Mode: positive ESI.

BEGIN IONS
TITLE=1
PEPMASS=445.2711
83.0481 87
89.0557 109
105.0304 80
124.0455 80
149.0208 512
149.0580 999
150.0596 102
150.1332 67
172.9872 70 C4H6NaO4S+
175.1230 70 C11H15N2+
193.0855 328 C11H13O3+
206.0497 154
209.1118 92
233.0782 221
238.0906 72 C12H16NO2S+
246.8956 72
261.1132 80
273.1501 82
281.1339 67
284.0923 70
341.1022 107
379.9153 77
421.2130 97
425.2710 82
426.2525 72
443.2739 94
443.3318 122
445.2697 529 C20H42N2NaO5S+ (precursor)
END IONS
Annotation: Likely CCCCCCCCCCCC(=O)NCCC[N+](C)(C)CC(O)CS(=O)(=O)[O-] or a close isomer (C20H42N2O5S, [M+Na]+). Class: Fatty Acyls. Another ion of the same compound would help confirm this. tR 3.6 min.

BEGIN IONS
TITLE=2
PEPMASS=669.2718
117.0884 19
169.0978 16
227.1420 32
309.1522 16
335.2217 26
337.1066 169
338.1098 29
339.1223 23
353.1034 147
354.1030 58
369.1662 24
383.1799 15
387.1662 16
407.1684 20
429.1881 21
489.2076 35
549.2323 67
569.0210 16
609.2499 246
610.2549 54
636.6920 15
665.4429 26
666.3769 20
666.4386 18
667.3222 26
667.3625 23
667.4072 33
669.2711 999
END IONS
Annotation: Precursor loses C2H4O2 to 609.2499, C6H12O6 to 489.2076. Formula candidates: C32H45O15+ 0.18. tR 3.8 min.

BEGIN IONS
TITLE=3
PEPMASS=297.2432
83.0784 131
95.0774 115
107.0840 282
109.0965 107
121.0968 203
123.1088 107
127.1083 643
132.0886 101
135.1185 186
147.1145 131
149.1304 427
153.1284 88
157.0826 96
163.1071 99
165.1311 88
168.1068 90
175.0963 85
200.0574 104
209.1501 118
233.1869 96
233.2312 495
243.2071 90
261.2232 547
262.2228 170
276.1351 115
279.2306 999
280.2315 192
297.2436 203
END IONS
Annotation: The ion is C18H33O3+. This scan alone may not settle the call. Some main peaks are unassigned, so the spectrum may be mixed. tR 3.8 min.

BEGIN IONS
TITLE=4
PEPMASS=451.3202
268.2639 999 C17H34NO+
269.2676 184
451.3209 435 C22H47N2O5S+ (precursor)
END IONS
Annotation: Tentatively CCCCCCCCCCCCCC(=O)NCCC[N+](C)(C)CC(O)CS(=O)(=O)[O-] or a related isomer (C22H46N2O5S, [M+H]+). tR 4.0 min.
Candidates for C22H46N2O5S [M+H]+, with the chance of each: CCCCCCCCCCCCCC(=O)NCCC[N+](C)(C)CC(O)CS(=O)(=O)[O-]: 0.68; not listed: 0.32

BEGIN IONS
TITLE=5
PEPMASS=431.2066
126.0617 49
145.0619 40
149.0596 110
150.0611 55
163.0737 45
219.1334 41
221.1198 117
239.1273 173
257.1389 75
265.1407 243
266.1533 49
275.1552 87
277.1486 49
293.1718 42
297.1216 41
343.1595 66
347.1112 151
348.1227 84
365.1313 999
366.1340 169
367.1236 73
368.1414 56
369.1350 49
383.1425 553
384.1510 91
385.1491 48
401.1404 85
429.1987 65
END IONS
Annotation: Best ion formula, uncertain: C24H31O7+. This scan alone may not settle the call. Some main peaks are unassigned, so the spectrum may be mixed. tR 4.1 min.

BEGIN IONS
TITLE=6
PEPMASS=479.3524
296.2957 999 C19H38NO+
297.2998 177
465.3210 96
479.3522 765 C24H51N2O5S+ (precursor)
END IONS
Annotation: Tentatively CCCCCCCCCCCCCCCC(=O)NCCC[N+](C)(C)CC(O)CS(=O)(=O)[O-] or a related isomer (C24H50N2O5S, [M+H]+). This scan alone may not settle the call. tR 4.3 min.
Candidates for C24H50N2O5S [M+H]+, with the chance of each: CCCCCCCCCCCCCCCC(=O)NCCC[N+](C)(C)CC(O)CS(=O)(=O)[O-]: 0.62; not listed: 0.38

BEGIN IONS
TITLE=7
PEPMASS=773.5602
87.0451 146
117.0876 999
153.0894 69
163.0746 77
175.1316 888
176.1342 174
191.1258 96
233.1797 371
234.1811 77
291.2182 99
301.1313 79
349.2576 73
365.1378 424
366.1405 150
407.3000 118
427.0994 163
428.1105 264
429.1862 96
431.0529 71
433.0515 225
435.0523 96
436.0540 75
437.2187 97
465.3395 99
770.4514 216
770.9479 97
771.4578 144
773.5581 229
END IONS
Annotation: Best ion formula, uncertain: C39H81O14+. This scan alone may not settle the call. Some main peaks are unassigned, so the spectrum may be mixed. tR 4.5 min.

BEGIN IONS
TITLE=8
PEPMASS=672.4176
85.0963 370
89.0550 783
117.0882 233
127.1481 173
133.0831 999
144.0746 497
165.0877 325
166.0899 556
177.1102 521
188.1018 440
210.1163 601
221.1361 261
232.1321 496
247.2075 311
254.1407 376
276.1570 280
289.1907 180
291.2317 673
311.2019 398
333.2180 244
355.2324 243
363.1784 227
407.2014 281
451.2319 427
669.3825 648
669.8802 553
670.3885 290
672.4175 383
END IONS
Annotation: By mass alone: 144.0746 C5H10N3O2+, 127.1481 C9H19+. tR 4.6 min.

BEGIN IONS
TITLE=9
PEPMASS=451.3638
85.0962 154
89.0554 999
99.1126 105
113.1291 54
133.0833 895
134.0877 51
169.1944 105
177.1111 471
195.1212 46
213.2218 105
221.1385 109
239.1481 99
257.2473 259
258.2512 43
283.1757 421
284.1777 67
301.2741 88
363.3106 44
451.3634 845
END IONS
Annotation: C24H51O7+; most likely C24H50O7 as [M+H]+. No structure assigned. tR 4.9 min.

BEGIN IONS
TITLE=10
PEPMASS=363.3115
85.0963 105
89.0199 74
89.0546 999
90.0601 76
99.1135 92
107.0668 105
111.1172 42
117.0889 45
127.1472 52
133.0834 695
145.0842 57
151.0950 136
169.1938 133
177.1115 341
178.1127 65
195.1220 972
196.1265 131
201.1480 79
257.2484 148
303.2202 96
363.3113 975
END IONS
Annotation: Best ion formula, uncertain: C20H43O5+. This scan alone may not settle the call. tR 4.9 min.

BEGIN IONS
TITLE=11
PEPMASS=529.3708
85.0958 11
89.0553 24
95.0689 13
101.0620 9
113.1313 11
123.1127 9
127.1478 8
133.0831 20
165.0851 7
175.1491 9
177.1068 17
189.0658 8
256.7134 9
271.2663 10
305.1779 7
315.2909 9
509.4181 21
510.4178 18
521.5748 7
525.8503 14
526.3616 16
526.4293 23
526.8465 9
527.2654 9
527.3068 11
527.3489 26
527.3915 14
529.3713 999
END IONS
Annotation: By mass alone: 127.1478 C9H19+, 113.1313 C8H17+. tR 5.1 min.

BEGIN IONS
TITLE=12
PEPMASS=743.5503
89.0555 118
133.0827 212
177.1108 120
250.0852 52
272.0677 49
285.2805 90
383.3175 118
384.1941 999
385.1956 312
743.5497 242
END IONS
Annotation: C38H79O13+; most likely C38H78O13 as [M+H]+. No structure assigned. tR 5.2 min.

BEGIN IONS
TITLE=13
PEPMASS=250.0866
104.0453 56
145.0045 53
164.1531 106
176.0588 56
177.0714 123
178.0722 129
179.0598 67
202.0598 64
204.0815 495 C15H10N+ (loss of CH2O2)
205.0826 98
209.1437 73
231.9710 67
232.0771 999 C16H10NO+ (loss of H2O)
233.0784 118
238.9398 67
250.0849 409 C16H12NO2+ (precursor)
END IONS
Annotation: C16H12NO2+; most likely C16H11NO2 as [M+H]+. No structure assigned. This scan alone may not settle the call. tR 5.3 min.
Candidates for C16H11NO2 [M+H]+, with the chance of each: 2-Cyano-3,3-diphenylacrylic acid, N#CC(C(=O)O)=C(c1ccccc1)c1ccccc1: 0.06; 6-hydroxy-11H-indeno[1,2-c]isoquinolin-5-one, O=c1c2ccccc2c2c(n1O)-c1ccccc1C2: 0.03; 1-nitroso-3-phenylnaphthalen-2-ol, O=Nc1c(O)c(-c2ccccc2)cc2ccccc12: 0.03; not listed: 0.88

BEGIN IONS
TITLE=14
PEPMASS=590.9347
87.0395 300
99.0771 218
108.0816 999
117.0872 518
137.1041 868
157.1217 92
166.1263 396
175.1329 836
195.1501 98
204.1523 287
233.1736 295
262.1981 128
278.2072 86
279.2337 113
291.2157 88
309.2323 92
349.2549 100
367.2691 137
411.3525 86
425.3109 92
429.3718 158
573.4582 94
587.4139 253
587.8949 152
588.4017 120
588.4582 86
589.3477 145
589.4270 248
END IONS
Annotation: By mass alone: 108.0816 C7H10N+. tR 5.4 min.

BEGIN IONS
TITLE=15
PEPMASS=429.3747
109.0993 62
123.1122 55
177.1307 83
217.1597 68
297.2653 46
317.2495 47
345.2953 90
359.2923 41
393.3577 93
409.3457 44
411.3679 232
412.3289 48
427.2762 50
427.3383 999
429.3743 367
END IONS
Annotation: The ion is C29H49O2+. This scan alone may not settle the call. tR 5.5 min.

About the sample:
Sample origin: Homo sapiens
Acquired on: maXis
Study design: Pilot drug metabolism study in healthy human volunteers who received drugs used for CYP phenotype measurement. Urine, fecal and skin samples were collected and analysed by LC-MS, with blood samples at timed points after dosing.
Sample: material: skin; clinical group: healthy
Project: DrugMetabolism
Tags: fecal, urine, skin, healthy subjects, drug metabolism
